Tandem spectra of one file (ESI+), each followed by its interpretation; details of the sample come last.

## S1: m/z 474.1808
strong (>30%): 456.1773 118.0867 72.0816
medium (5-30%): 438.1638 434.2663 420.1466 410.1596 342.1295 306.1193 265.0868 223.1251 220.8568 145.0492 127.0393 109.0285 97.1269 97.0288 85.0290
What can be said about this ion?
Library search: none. No formula scored well. Small ions: 127.0393 C6H7O3+, 118.0867 C5H12NO2+, 97.0288 C5H5O2+, 85.0290 C4H5O2+, 72.0816 C4H10N+. tR 117 s.

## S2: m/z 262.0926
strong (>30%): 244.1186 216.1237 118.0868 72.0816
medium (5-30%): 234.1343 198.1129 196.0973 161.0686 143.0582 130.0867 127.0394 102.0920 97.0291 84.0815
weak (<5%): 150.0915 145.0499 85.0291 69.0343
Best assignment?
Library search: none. No formula scored well. Small ions: 130.0867 C6H12NO2+, 127.0394 C6H7O3+, 118.0868 C5H12NO2+, 102.0920 C5H12NO+, 97.0291 C5H5O2+, 84.0815 C5H10N+, 72.0816 C4H10N+. tR 118 s.

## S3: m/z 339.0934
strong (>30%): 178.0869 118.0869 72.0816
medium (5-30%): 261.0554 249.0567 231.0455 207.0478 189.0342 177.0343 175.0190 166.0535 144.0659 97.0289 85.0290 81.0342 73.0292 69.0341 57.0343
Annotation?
Tentative composition C13H15N4O7+. Estimated probability 0.54. tR 118 s.
Annotated peaks: 57.0343 C3H5O+ | 69.0341 C4H5O+ | 72.0816 C4H10N+ | 73.0292 C3H5O2+ | 81.0342 C5H5O+ | 85.0290 C4H5O2+ | 97.0289 C5H5O2+ | 144.0659 C6H10NO3+ | 166.0535 C11H6N2+• | 178.0869 C10H12NO2+

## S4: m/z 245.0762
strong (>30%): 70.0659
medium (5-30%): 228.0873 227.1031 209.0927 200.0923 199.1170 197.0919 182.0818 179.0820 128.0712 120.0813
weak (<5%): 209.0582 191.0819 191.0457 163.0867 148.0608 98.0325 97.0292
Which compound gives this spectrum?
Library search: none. Candidate ion formulas, none certain: C9H13N2O6+ 0.22. Small ions: 128.0712 C6H10NO2+, 120.0813 C8H10N+, 70.0659 C4H8N+. Commonly read as 70.0659 (proline immonium), though other structures fit. tR 118 s.

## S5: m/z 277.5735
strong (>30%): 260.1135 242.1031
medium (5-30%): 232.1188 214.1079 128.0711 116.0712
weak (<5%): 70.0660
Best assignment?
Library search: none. No formula scored well. tR 118 s.

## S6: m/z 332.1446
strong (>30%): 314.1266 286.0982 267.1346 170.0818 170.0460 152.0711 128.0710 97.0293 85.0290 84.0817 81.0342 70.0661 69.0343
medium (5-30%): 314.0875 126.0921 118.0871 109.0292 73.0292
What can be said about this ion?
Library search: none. No formula scored well. Small ions: 170.0818 C8H12NO3+, 152.0711 C8H10NO2+, 128.0710 C6H10NO2+, 126.0921 C7H12NO+, 118.0871 C5H12NO2+, 109.0292 C6H5O2+, 97.0293 C5H5O2+, 85.0290 C4H5O2+, 84.0817 C5H10N+, 81.0342 C5H5O+, 73.0292 C3H5O2+, 69.0343 C4H5O+. Commonly read as 84.0817 (lysine or pipecolate immonium), though other structures fit. tR 118 s.

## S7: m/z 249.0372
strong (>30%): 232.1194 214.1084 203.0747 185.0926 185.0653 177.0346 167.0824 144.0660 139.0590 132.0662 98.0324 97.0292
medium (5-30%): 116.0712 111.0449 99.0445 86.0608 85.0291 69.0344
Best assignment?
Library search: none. No formula scored well. Small ions: 144.0660 C6H10NO3+, 132.0662 C5H10NO3+, 116.0712 C5H10NO2+, 111.0449 C6H7O2+, 99.0445 C5H7O2+, 97.0292 C5H5O2+, 86.0608 C4H8NO+, 85.0291 C4H5O2+, 69.0344 C4H5O+. tR 118 s.

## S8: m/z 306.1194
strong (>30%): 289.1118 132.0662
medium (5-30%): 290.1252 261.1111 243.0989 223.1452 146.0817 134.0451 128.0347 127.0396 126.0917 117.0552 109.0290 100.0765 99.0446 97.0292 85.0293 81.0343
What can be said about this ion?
Tentative composition C12H20NO8+. This spectrum alone may not be enough to confirm it. Estimated probability 0.62. tR 118 s.
Annotated peaks: 81.0343 C5H5O+ | 85.0293 C4H5O2+ | 97.0292 C5H5O2+ | 99.0446 C5H7O2+ | 100.0765 C5H10NO+ | 109.0290 C6H5O2+ | 117.0552 C5H9O3+ | 126.0917 C7H12NO+ | 127.0396 C6H7O3+ | 128.0347 C5H6NO3+ | 132.0662 C5H10NO3+ | 134.0451 C4H8NO4+ | 146.0817 C6H12NO3+

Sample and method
Source given for the study: cereal vinegar sediment (food)
MS platform: Q Exactive HF-X
Material: cereal vinegar sediment
Extract: 80% methanol
Method: positive mode, HSS T3, Q Exactive HF-X
Study: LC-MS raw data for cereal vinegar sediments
